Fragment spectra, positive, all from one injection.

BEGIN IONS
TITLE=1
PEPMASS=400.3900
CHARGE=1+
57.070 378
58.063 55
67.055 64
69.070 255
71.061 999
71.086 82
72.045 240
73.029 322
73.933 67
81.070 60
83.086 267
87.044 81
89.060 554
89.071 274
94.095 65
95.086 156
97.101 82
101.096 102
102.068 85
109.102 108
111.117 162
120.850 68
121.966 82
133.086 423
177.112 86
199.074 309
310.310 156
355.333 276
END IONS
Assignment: Losses from the precursor: C2H7N to 355.333. Fragments with one fitting formula: 111.117 C8H15+, 109.102 C8H13+, 97.101 C7H13+, 95.086 C7H11+, 89.071 C3H9N2O+, 89.060 C4H9O2+, 87.044 C4H7O2+, 83.086 C6H11+, 81.070 C6H9+, 73.029 C3H5O2+, 72.045 C3H6NO+, 71.086 C5H11+, 71.061 C3H7N2+, 69.070 C5H9+, 67.055 C5H7+, 57.070 C4H9+. Often a marker: 89.060 (polyethylene glycol unit); isomers are possible. RT 5.7 min.

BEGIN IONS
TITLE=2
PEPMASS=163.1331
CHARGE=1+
57.071 40 C4H9+ loss of C4H10O3
73.065 999 C4H9O+ loss of C4H10O2
82.065 52
89.060 130 C4H9O2+ loss of C4H10O
91.934 27
101.917 30
105.033 111
117.091 211 C6H13O2+ loss of C2H6O
121.076 32
122.071 154
123.012 232
123.066 45
125.123 28
145.990 25
END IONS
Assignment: Likely Diethylene glycol diethyl ether, CCOCCOCCOCC (C8H18O3, [M+H]+). RT 5.8 min.
Chance of each structure for C8H18O3 [M+H]+: Diethylene glycol diethyl ether, CCOCCOCCOCC (0.79) | not listed (0.21)

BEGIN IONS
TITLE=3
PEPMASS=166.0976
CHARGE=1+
83.061 107 C4H7N2+ loss of C4H5NO
84.045 132 C4H6NO+ loss of C4H6N2
124.087 999 C6H10N3+ loss of C2H2O
125.071 89 C6H9N2O+ loss of C2H3N
125.082 315
125.090 66
142.967 112
148.087 82 C8H10N3+ loss of H2O
149.071 136 C8H9N2O+ loss of NH3
150.066 40 C7H8N3O+ loss of CH4
166.097 561 C8H12N3O+ precursor
END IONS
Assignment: Ion C8H12N3O+, likely [M+H]+ of C8H11N3O; structure open. RT 5.7 min.
Chance of each structure for C8H11N3O [M+H]+: N-(2,5-dimethylpyrimidin-4-yl)acetamide, CC(=O)Nc1nc(C)ncc1C (in silico) (0.09) | CC(=O)Nc1cnc(C)nc1C (in silico) (0.04) | CC(=O)Nc1nc(C)cnc1C (in silico) (0.04) | not listed (0.83)

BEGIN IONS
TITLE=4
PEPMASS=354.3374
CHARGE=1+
55.055 120 C4H7+
57.070 447 C4H9+
67.055 281 C5H7+
69.070 551 C5H9+
71.061 999
71.086 271 C5H11+
72.045 440 C3H6NO+
81.070 418 C6H9+
83.086 797 C6H11+
85.101 251 C6H13+
89.071 396
95.086 604 C7H11+
97.101 689 C7H13+
99.080 113 C6H11O+
107.085 96 C8H11+
109.101 463 C8H13+
111.117 430 C8H15+
121.101 131 C9H13+
123.117 235 C9H15+
135.117 190 C10H15+
149.133 71 C11H17+
151.112 82 C10H15O+
161.133 79 C12H17+ loss of C10H27NO2
301.287 75
308.899 209
310.311 364 C20H40NO+ loss of C2H4O
319.300 258 C22H39O+ loss of H2O + NH3
335.294 90
END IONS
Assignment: Composition C22H44NO2+; not identified further. RT 5.7 min.

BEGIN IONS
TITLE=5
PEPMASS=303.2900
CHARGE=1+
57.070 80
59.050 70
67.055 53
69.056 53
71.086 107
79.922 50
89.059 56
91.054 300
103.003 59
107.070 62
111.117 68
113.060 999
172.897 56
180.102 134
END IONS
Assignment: Tentative composition C18H39O3+. RT 5.7 min.

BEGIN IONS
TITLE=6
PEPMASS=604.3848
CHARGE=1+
87.044 378 C4H7O2+
121.065 159 C8H9O+
163.076 115 C10H11O2+
177.128 999 C12H17O+
178.131 105
207.102 584 C12H15O3+
208.105 67
217.123 37
218.127 25
219.139 73 C14H19O2+
263.164 641 C16H23O3+
264.168 102
END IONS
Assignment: Likely Cc1cc(CCC(=O)OCCOCCOCCOC(=O)CCc2cc(C)c(O)c(C(C)(C)C)c2)cc(C(C)(C)C)c1O (C34H50O8, [M+NH4]+). RT 5.8 min.
Chance of each structure for C34H50O8 [M+NH4]+: Cc1cc(CCC(=O)OCCOCCOCCOC(=O)CCc2cc(C)c(O)c(C(C)(C)C)c2)cc(C(C)(C)C)c1O (0.85) | not listed (0.15)

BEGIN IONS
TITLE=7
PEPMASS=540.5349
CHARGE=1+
57.070 239 C4H9+
58.042 37
64.978 267
70.065 45 C4H8N+
71.086 179 C5H11+
73.029 168 C3H5O2+
85.101 58 C6H13+
87.039 35
87.044 181 C4H7O2+
88.076 166 C4H10NO+
89.060 410
90.977 59
102.091 63 C5H12NO+
103.039 330 C4H7O3+
106.015 42
111.959 35
127.986 34
133.086 282
177.112 74
216.868 38
256.263 941 C16H34NO+
283.260 286
284.293 321 C18H38NO+
285.295 60
311.294 748 C20H39O2+
312.297 149
540.535 999 C34H70NO3+ precursor
END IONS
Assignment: Tentative composition C34H70NO3+. RT 5.5 min.

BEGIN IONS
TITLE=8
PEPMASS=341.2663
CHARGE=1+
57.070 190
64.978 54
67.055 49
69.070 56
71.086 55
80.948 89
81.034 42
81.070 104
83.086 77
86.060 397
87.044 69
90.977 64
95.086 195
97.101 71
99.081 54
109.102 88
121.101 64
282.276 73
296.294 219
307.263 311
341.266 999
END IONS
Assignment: Composition C18H38NaO4+; not identified further. Another ion of the same compound would help confirm this. RT 5.5 min.

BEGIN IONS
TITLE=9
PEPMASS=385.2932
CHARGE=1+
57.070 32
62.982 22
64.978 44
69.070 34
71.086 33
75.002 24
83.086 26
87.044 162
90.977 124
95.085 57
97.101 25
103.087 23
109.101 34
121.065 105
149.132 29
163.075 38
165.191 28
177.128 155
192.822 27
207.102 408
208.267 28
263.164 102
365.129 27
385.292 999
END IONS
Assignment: Fragments with one fitting formula: 149.132 C11H17+, 109.101 C8H13+, 103.087 C4H11N2O+, 97.101 C7H13+, 95.085 C7H11+, 87.044 C4H7O2+, 83.086 C6H11+, 71.086 C5H11+, 69.070 C5H9+, 57.070 C4H9+. Tentative formulas, best first: C22H41O5+, score 0.13. RT 5.5 min.

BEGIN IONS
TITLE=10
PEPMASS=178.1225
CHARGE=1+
58.066 178 C3H8N+ loss of C8H8O
59.050 55 C3H7O+ loss of C8H9N
73.029 15
88.022 38
91.054 98 C7H7+ loss of C4H9NO
103.075 29
119.049 418 C8H7O+ loss of C3H9N
120.052 29
136.087 23
149.024 36
155.975 14
161.060 28
178.122 999 C11H16NO+ precursor
END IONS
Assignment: Tentatively trimethyl(phenacyl)azanium, C[N+](C)(C)CC(=O)c1ccccc1 (C11H16NO, [M]+). RT 5.6 min.
Chance of each structure for C11H16NO [M]+: trimethyl(phenacyl)azanium, C[N+](C)(C)CC(=O)c1ccccc1 (0.60) | not listed (0.40)

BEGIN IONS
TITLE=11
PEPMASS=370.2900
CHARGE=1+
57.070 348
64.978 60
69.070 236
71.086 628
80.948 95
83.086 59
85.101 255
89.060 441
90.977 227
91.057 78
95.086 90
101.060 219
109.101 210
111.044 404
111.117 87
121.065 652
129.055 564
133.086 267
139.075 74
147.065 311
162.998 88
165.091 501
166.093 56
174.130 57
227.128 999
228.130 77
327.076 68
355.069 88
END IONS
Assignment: Fragments with one fitting formula: 133.086 C6H13O3+, 121.065 C8H9O+, 111.117 C8H15+, 109.101 C8H13+, 95.086 C7H11+, 89.060 C4H9O2+, 85.101 C6H13+, 83.086 C6H11+, 71.086 C5H11+, 69.070 C5H9+, 57.070 C4H9+. Often a marker: 133.086 (polyethylene glycol unit), 89.060 (polyethylene glycol unit); isomers are possible. RT 5.4 min.

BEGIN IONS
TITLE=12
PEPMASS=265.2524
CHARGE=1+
55.055 67 C4H7+
57.070 139 C4H9+
59.050 161 C3H7O+
67.055 61 C5H7+ loss of C13H26O
69.070 66 C5H9+ loss of C13H24O
71.086 41 C5H11+ loss of C13H22O
81.070 213 C6H9+ loss of C12H24O
83.086 157 C6H11+ loss of C12H22O
87.044 999
93.070 49 C7H9+ loss of C11H24O
95.086 240 C7H11+ loss of C11H22O
97.101 227 C7H13+ loss of C11H20O
107.085 57 C8H11+ loss of C10H22O
109.101 163 C8H13+ loss of C10H20O
111.117 42 C8H15+ loss of C10H18O
121.101 183 C9H13+ loss of C9H20O
121.966 60
123.117 62 C9H15+ loss of C9H18O
128.953 304
135.116 57 C10H15+ loss of C8H18O
137.133 39
149.023 135
149.133 135 C11H17+ loss of C7H16O
163.148 43 C12H19+ loss of C6H14O
177.091 53
177.164 49 C13H21+ loss of C5H12O
247.243 249 C18H31+ loss of H2O
265.252 427 C18H33O+ precursor
END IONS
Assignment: Tentative composition C18H33O+. RT 5.4 min.

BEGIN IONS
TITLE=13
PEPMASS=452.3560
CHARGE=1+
57.070 287 C4H9+
69.070 20
71.086 321 C5H11+
73.029 315 C3H5O2+
85.101 187 C6H13+
87.044 41 C4H7O2+
89.060 999 C4H9O2+
90.063 26
97.102 21
99.117 24
131.106 21
133.086 491 C6H13O3+
134.089 22
145.122 31
149.023 135
151.097 34
155.071 33
163.133 35
177.112 96 C8H17O4+
198.148 23
215.841 21
239.149 370 C10H23O6+
240.153 25
282.278 24
301.275 26
407.337 128 C22H47O6+ loss of CH3NO
447.346 36
END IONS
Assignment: Ion C23H50NO7+, likely [M+NH4]+ of C23H46O7; structure open. RT 5.7 min.
Chance of each structure for C23H46O7 [M+NH4]+: CCCCCCCCCCCCOCCOCCOCCOCCOCCOC=O (in silico) (0.09) | C=CCCCCCCCCCOCCOCCOCCOCCOCCOCCO (0.07) | not listed (0.84)

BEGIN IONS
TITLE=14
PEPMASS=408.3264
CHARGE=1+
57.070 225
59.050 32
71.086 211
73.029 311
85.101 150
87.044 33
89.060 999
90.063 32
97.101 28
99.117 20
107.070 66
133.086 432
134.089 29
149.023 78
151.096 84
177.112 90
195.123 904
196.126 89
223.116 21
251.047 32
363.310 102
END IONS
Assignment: Fragments with one fitting formula: 107.070 C4H11O3+, 89.060 C4H9O2+, 85.101 C6H13+, 73.029 C3H5O2+, 71.086 C5H11+, 57.070 C4H9+. Often a marker: 89.060 (polyethylene glycol unit); isomers are possible. RT 5.7 min.

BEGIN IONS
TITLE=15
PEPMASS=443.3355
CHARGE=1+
57.070 43 C4H9+
59.050 18 C3H7O+
64.978 35
69.070 17 C5H9+
71.086 24 C5H11+
73.029 133 C3H5O2+
83.086 20 C6H11+
87.044 31 C4H7O2+
89.060 39
90.976 26
95.085 17 C7H11+
103.039 70 C4H7O3+
109.101 25 C8H13+
116.069 16
121.101 18 C9H13+
123.117 32 C9H15+
155.143 83 C10H19O+
160.799 17
162.999 22
185.154 80 C11H21O2+
203.129 75 C10H19O4+
256.226 29
288.818 19
302.007 16
370.370 23
403.296 18
443.335 999 C23H48NaO6+ precursor
END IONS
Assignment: Ion C23H48NaO6+, likely [M+Na]+ of C23H48O6; structure open. Another ion of the same compound would help confirm this. RT 5.6 min.

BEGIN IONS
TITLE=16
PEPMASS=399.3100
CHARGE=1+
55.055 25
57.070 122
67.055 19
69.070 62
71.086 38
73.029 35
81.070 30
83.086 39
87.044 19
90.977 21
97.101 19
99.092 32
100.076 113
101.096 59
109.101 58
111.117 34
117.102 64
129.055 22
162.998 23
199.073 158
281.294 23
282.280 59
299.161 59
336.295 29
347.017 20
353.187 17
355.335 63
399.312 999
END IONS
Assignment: Fragments with one fitting formula: 117.102 C5H13N2O+, 111.117 C8H15+, 109.101 C8H13+, 99.092 C5H11N2+, 97.101 C7H13+, 87.044 C4H7O2+, 83.086 C6H11+, 81.070 C6H9+, 73.029 C3H5O2+, 71.086 C5H11+, 69.070 C5H9+, 67.055 C5H7+, 57.070 C4H9+, 55.055 C4H7+. RT 5.6 min.

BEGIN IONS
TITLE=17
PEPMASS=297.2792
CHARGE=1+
55.055 57 C4H7+
57.034 73 C3H5O+
57.070 304 C4H9+
60.025 52
67.055 69 C5H7+
69.070 229 C5H9+
71.086 223 C5H11+
73.029 76 C3H5O2+
81.070 202 C6H9+
83.086 220 C6H11+
85.065 83 C5H9O+
85.102 83 C6H13+
87.044 489 C4H7O2+
88.076 69
93.070 103 C7H9+
95.085 275 C7H11+
97.101 264 C7H13+
99.081 56 C6H11O+ loss of C13H26O
107.086 73 C8H11+ loss of C11H26O2
109.101 125 C8H13+ loss of C11H24O2
111.043 55
121.101 127 C9H13+ loss of C10H24O2
123.117 106 C9H15+ loss of C10H22O2
149.132 66 C11H17+ loss of C8H20O2
175.857 63
256.263 999
257.266 236
297.277 217 C19H37O2+ precursor
END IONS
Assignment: Ion C19H37O2+, likely [M+H]+ of C19H36O2; structure open. RT 5.7 min.

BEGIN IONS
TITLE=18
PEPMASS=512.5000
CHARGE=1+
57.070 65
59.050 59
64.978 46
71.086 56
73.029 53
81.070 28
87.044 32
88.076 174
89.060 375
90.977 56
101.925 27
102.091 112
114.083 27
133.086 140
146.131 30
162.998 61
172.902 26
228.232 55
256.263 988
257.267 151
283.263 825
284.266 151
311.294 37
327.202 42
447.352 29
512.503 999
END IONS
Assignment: Fragments with one fitting formula: 89.060 C4H9O2+, 88.076 C4H10NO+, 73.029 C3H5O2+, 71.086 C5H11+, 59.050 C3H7O+, 57.070 C4H9+. Often a marker: 89.060 (polyethylene glycol unit); isomers are possible. RT 5.5 min.

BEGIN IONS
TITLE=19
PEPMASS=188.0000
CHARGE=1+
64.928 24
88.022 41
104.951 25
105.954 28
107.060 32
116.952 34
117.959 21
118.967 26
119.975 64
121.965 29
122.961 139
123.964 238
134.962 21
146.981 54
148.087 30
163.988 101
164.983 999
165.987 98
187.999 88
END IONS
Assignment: Reads as inorganic or metal-containing ion. RT 5.4 min.

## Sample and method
Species named by the depositors: Rattus norvegicus
Acquired on: Q Exactive
Preparation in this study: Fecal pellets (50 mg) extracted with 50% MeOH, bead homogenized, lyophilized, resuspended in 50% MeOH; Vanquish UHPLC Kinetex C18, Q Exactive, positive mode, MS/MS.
Dataset: ONR RatStudy
